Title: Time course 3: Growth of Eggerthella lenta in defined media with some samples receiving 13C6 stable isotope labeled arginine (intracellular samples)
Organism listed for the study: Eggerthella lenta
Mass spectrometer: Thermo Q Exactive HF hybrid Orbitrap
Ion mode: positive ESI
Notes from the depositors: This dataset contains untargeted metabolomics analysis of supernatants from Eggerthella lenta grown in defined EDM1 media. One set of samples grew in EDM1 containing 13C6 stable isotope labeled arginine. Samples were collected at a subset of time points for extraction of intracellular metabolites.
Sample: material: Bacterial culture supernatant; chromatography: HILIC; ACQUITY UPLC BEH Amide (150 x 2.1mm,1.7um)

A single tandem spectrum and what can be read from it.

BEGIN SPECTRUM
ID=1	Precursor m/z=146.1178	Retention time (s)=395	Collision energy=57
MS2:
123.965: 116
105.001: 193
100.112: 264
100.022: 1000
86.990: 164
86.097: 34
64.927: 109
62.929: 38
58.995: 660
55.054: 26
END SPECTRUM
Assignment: The ion is C7H16NO2+. Some main peaks are unassigned, so the spectrum may be mixed. The spectrum may be mixed.
